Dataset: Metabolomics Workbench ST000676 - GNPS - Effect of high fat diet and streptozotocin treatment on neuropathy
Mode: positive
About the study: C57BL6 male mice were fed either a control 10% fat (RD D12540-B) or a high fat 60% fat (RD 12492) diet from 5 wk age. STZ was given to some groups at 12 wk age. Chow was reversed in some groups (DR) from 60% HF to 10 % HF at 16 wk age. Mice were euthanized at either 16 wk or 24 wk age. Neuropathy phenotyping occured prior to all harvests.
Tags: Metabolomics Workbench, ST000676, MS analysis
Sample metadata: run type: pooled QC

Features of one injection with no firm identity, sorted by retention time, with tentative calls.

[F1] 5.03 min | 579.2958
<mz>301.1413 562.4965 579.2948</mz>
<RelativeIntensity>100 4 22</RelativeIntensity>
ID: Ion formula probably C32H44NaO8+. Estimated probability 0.66.

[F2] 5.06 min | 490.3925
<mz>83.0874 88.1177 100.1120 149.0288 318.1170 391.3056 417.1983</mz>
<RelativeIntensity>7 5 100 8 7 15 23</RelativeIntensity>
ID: Ion formula probably C30H52NO4+. This scan alone may not settle the call. Estimated probability 0.87.
Assigned peaks: m/z 100.1120 C6H14N+ | m/z 391.3056 C24H41NO3+•

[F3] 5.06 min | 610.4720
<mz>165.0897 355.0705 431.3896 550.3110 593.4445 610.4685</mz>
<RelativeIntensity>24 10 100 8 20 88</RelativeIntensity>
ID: [M+NH4]+ of C35H60O7; a weak lead is Cc1c(C)c2c(c(C)c1OC1OC(CO)C(O)C(O)C1O)CCC(C)(CCCC(C)CCCC(C)CCCC(C)C)O2 or something close to it. Class: Prenol lipids. Estimated probability 0.67.
Assigned peaks: m/z 165.0897 C10H13O2+ | m/z 431.3896 C29H51O2+ | m/z 593.4445 C35H61O7+ (loss of NH3) | m/z 610.4685 precursor
Possible structures for C35H60O7 [M+NH4]+ (probability): Cc1c(C)c2c(c(C)c1OC1OC(CO)C(O)C(O)C1O)CCC(C)(CCCC(C)CCCC(C)CCCC(C)C)O2: 0.67 | Cc1c(C)c2c(c(C)c1OC1OC(C(O)CO)C(O)C1O)CCC(C)(CCCC(C)CCCC(C)CCCC(C)C)O2: 0.05 | something else: 0.28

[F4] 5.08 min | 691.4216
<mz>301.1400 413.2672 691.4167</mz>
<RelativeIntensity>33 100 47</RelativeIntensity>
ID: The ion is C40H60NaO8+. This scan alone may not settle the call. Estimated probability 0.93.
Assigned peaks: m/z 301.1400 C16H22NaO4+ | m/z 691.4167 precursor

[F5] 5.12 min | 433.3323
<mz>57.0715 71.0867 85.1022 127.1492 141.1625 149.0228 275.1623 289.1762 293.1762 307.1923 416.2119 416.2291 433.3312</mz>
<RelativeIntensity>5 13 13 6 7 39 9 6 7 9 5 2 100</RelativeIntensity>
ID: C27H45O4+; most likely C27H44O4 as [M+H]+. No structure assigned. Class: Benzene and substituted derivatives. Estimated probability 1.00.
Assigned peaks: m/z 71.0867 C5H11+ | m/z 85.1022 C6H13+ | m/z 127.1492 C9H19+ | m/z 141.1625 C10H21+ | m/z 149.0228 C8H5O3+ | m/z 275.1623 C17H23O3+ | m/z 293.1762 C17H25O4+ | m/z 307.1923 C18H27O4+ | m/z 433.3312 precursor
Possible structures for C27H44O4 [M+H]+ (probability): 2-O-decyl 1-O-nonyl benzene-1,2-dicarboxylate, CCCCCCCCCCOC(=O)c1ccccc1C(=O)OCCCCCCCCC: 0.30 | CC(C)CCCCCCCOC(=O)c1ccccc1C(=O)OCCCCCCC(C)C: 0.03 | CC(CCCOC(=O)c1ccccc1C(=O)OCCC(C)CC(C)(C)C)CC(C)(C)C (in silico): 0.03 | something else: 0.64

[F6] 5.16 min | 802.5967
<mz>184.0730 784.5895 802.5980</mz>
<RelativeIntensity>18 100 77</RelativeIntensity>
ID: Probably PC 36:2;O, C44H84NO9P, as [M+H]+. This scan alone may not settle the call. Estimated probability 0.74.
Assigned peaks: m/z 184.0730 C5H15NO4P+ | m/z 784.5895 C44H83NO8P+ (loss of H2O) | m/z 802.5980 precursor

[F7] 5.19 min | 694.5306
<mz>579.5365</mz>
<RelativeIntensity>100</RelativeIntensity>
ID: Reads as inorganic or metal-containing ion. Estimated probability 0.80.

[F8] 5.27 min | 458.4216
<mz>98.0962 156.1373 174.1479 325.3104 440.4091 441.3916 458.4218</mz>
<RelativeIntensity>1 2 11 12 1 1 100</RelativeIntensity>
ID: Ion formula probably C27H56NO4+. This scan alone may not settle the call. Estimated probability 0.69.
Assigned peaks: m/z 98.0962 C6H12N+ | m/z 156.1373 C9H18NO+ | m/z 174.1479 C9H20NO2+ | m/z 325.3104 C21H41O2+ | m/z 440.4091 C27H54NO3+ (loss of H2O) | m/z 441.3916 C27H53O4+ (loss of NH3) | m/z 458.4218 precursor

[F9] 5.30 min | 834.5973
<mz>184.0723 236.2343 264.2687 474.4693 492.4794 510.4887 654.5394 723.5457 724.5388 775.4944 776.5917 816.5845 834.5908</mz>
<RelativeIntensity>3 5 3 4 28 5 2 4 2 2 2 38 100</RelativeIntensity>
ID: A weak lead: Hex2Cer 32:1;O2, C44H83NO13, [M+H]+. Estimated probability 0.56.
Assigned peaks: m/z 264.2687 C18H34N+ | m/z 474.4693 C32H60NO+ | m/z 492.4794 C32H62NO2+ | m/z 510.4887 C32H64NO3+ | m/z 724.5388 C41H74NO9+ | m/z 776.5917 C42H82NO11+ (loss of C2H2O2) | m/z 816.5845 C44H82NO12+ (loss of H2O) | m/z 834.5908 precursor

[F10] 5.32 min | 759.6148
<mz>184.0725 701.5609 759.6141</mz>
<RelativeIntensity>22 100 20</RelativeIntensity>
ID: Ion formula probably C44H85N2NaO4P+. This scan alone may not settle the call. Estimated probability 0.71.
Assigned peaks: m/z 701.5609 C42H79NaO4P+ (loss of C2H6N2) | m/z 759.6141 precursor

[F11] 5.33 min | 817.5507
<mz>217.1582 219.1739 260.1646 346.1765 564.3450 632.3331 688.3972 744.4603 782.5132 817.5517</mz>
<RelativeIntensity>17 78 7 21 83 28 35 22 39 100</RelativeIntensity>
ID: C48H73N4O7+; most likely C48H69N3O7 as [M+NH4]+. No structure assigned. Class: Benzene and substituted derivatives. Estimated probability 0.74.
Assigned peaks: m/z 217.1582 C15H21O+ | m/z 219.1739 C15H23O+ | m/z 260.1646 C16H22NO2+ | m/z 346.1765 C18H24N3O4+ | m/z 564.3450 C33H46N3O5+ | m/z 632.3331 C36H46N3O7+ | m/z 688.3972 C40H54N3O7+ | m/z 744.4603 C44H62N3O7+ (loss of C4H11N) | m/z 782.5132 C48H68N3O6+ (loss of H2O + NH3) | m/z 817.5517 precursor
Possible structures for C48H69N3O7 [M+NH4]+ (probability): CC(C)(C)c1cc(Cn2c(=O)n(Cc3cc(C(C)(C)C)c(O)c(C(C)(C)C)c3)c(=O)n(C(O)c3cc(C(C)(C)C)c(O)c(C(C)(C)C)c3)c2=O)cc(C(C)(C)C)c1O (in silico): 0.12 | CC(C)(C)c1cc(Cn2c(=O)n(Cc3cc(C(C)(C)C)c(O)c(C(C)(C)C)c3)c(=O)n(Cc3cc(C(C)(C)C)c(O)c(C(C)(C)CO)c3)c2=O)cc(C(C)(C)C)c1O (in silico): 0.04 | something else: 0.84

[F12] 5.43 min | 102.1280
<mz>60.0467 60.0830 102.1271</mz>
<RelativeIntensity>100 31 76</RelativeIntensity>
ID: Ion formula probably C6H16N+. Some main peaks are unassigned, so the spectrum may be mixed.

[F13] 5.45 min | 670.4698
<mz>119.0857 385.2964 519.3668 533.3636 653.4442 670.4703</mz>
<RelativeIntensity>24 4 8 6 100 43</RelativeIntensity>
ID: C40H64NO7+; most likely C40H60O7 as [M+NH4]+. No structure assigned. Estimated probability 0.79.
Assigned peaks: m/z 119.0857 C9H11+ | m/z 385.2964 C22H41O5+ | m/z 519.3668 C31H51O6+ | m/z 653.4442 C40H61O7+ (loss of NH3) | m/z 670.4703 precursor
Possible structures for C40H60O7 [M+NH4]+ (probability): CCCCCCCCCCCCCCCCCC(=O)OCC(O)C1OC(c2ccc(C)cc2)OC2COC(c3ccc(C)cc3)OC21: 0.30 | CCCCCCCCCCCCCCCCCC(=O)OCC(O)C1OC(c2ccc(C)c(C)c2)OC2COC(c3ccccc3)OC21 (in silico): 0.03 | CCCCCCCCCCCCCCCC(=O)OCC(O)C1OC(c2ccc(CC)cc2)OC2COC(c3ccc(CC)cc3)OC21 (in silico): 0.03 | something else: 0.64

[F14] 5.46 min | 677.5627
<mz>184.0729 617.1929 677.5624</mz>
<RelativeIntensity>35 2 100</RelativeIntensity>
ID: A weak lead: SM 32:0;O2, C37H77N2O6P, [M+H]+. Estimated probability 0.68.
Assigned peaks: m/z 184.0729 C5H15NO4P+ | m/z 677.5624 precursor

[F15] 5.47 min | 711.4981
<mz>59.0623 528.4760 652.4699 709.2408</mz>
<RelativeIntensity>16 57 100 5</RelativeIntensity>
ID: Ion formula probably C42H67N2O7+. This ion alone may not settle the call. Estimated probability 0.83.
Assigned peaks: m/z 528.4760 C35H62NO2+ | m/z 652.4699 C41H64O6+•

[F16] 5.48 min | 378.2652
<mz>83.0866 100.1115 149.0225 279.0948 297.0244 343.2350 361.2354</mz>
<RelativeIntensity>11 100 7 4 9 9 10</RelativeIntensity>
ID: C22H36NO4+; most likely C22H35NO4 as [M+H]+. No structure assigned. Class: Benzene and substituted derivatives. Estimated probability 0.82.
Assigned peaks: m/z 83.0866 C6H11+ | m/z 100.1115 C6H14N+ | m/z 149.0225 C8H5O3+ | m/z 361.2354 C22H33O4+ (loss of NH3)
